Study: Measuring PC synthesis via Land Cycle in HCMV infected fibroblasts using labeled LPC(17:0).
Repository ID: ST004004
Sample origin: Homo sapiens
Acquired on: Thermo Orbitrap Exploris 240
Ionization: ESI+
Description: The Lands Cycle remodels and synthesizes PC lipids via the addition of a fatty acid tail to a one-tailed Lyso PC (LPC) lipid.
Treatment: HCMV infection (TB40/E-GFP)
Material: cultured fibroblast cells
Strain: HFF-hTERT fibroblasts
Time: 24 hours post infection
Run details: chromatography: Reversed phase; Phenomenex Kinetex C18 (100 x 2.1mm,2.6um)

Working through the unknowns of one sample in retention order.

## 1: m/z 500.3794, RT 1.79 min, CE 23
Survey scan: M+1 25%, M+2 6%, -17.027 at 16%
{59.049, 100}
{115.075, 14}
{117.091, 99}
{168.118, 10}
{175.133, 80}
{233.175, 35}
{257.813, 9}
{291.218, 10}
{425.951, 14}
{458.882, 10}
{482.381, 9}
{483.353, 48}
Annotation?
[M+NH4]+ of C24H50O9; best candidate, uncertain: PPG (8), CC(O)COC(C)COC(C)COC(C)COC(C)COC(C)COC(C)COC(C)CO. Likely class: Organooxygen compounds.
Peaks:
- 483.353 C24H51O9+
- 233.175 C12H25O4+
- 175.133 C9H19O3+
- 117.091 C6H13O2+
- 115.075 C6H11O2+
- 59.049 C3H7O+
Candidates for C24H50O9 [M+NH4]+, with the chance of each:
- PPG (8), CC(O)COC(C)COC(C)COC(C)COC(C)COC(C)COC(C)COC(C)CO: 0.69
- CC(O)COC(C)COC(C)COC(C)COCC(C)OCC(C)OCC(C)OCC(C)O: 0.06
- something else: 0.25

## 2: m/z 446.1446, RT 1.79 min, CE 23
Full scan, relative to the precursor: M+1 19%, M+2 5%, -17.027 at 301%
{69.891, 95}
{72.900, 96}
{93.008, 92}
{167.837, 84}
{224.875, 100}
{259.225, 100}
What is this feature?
Ion formula probably C22H24NO9+. This ion alone may not settle the call. Some main peaks are unassigned, so the spectrum may be mixed.

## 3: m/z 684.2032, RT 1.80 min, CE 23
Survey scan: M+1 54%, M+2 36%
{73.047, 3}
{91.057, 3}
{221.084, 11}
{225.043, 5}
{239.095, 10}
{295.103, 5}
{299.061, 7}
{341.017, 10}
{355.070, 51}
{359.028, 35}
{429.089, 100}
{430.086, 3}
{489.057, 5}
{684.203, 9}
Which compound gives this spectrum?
Reads as siloxane background ion.

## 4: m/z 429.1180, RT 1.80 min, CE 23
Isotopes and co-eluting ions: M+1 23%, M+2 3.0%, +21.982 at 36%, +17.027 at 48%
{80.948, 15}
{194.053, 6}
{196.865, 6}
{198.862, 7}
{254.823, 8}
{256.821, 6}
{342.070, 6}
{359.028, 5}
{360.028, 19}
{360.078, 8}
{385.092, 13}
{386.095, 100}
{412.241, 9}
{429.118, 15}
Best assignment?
Ion formula probably C22H21O9+. This scan alone may not settle the call. Some main peaks are unassigned, so the spectrum may be mixed.

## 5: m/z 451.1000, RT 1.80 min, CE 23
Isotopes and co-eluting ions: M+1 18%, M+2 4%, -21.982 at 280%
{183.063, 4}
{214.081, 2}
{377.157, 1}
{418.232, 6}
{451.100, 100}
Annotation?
Ion formula probably C22H20NaO9+. This ion alone may not settle the call.

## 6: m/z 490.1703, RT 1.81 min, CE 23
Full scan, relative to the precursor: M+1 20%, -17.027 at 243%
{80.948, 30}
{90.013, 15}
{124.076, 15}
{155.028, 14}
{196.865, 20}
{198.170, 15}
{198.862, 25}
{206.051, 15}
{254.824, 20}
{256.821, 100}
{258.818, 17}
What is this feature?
Ion formula probably C24H28NO10+. This ion alone may not settle the call. Some main peaks are unassigned, so the spectrum may be mixed.

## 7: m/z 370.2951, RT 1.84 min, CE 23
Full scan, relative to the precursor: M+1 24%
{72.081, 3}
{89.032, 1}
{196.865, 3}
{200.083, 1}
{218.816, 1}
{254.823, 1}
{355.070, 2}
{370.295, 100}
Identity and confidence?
Ion formula probably C21H40NO4+. This scan alone may not settle the call.

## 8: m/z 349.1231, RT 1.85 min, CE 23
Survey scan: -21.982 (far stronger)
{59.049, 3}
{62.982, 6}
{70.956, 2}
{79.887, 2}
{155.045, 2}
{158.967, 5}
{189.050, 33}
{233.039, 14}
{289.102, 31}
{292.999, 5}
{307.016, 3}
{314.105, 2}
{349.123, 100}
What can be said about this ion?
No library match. No confident formula. Losses from the precursor: C2H4O2 to 289.102.

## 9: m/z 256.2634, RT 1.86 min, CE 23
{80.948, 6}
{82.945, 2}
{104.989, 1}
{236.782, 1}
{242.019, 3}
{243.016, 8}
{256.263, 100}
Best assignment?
Ion formula probably C16H34NO+. This scan alone may not settle the call.

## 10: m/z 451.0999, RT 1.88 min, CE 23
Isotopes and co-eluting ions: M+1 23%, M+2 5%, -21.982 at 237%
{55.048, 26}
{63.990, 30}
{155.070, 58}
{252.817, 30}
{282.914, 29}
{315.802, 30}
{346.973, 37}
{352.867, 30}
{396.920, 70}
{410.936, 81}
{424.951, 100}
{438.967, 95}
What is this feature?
Ion formula probably C22H20NaO9+. This ion alone may not settle the call. Some main peaks are unassigned, so the spectrum may be mixed.

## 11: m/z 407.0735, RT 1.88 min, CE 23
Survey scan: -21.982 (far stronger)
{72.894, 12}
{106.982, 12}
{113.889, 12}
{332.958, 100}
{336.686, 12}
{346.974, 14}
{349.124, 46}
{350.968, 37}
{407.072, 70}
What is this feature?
Ion formula probably C20H16NaO8+. This ion alone may not settle the call. Some main peaks are unassigned, so the spectrum may be mixed.

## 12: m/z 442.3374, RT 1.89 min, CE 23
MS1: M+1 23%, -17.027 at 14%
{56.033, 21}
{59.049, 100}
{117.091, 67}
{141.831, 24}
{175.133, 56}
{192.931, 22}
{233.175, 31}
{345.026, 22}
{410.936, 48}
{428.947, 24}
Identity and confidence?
Likely PPG (7), CC(O)COC(C)COC(C)COC(C)COC(C)COC(C)COC(C)CO (C21H44O8, [M+NH4]+). Likely class: Organooxygen compounds.
Peaks:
- 233.175 C12H25O4+
- 175.133 C9H19O3+
- 117.091 C6H13O2+
- 59.049 C3H7O+
Candidates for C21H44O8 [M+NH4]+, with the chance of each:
- PPG (7), CC(O)COC(C)COC(C)COC(C)COC(C)COC(C)COC(C)CO: 0.82
- something else: 0.18

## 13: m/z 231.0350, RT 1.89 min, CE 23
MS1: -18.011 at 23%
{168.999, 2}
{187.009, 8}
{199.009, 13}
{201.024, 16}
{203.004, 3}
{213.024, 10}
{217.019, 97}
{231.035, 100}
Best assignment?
Reads as metal adduct ion.

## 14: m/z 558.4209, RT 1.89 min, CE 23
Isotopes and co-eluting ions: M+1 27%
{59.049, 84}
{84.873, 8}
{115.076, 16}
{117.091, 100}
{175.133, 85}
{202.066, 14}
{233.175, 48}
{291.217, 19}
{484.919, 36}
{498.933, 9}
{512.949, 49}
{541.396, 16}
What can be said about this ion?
Likely PPG (9), CC(O)COC(C)COC(C)COC(C)COC(C)COC(C)COC(C)COC(C)COC(C)CO (C27H56O10, [M+NH4]+). Likely class: Organooxygen compounds.
Peaks:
- 291.217 C15H31O5+
- 233.175 C12H25O4+
- 175.133 C9H19O3+
- 117.091 C6H13O2+
- 115.076 C6H11O2+
- 59.049 C3H7O+
Candidates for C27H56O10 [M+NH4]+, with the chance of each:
- PPG (9), CC(O)COC(C)COC(C)COC(C)COC(C)COC(C)COC(C)COC(C)COC(C)CO: 0.85
- something else: 0.15

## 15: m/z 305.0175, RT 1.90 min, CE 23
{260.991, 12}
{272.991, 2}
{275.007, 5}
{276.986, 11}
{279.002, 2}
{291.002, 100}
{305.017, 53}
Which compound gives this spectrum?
Reads as metal adduct ion.
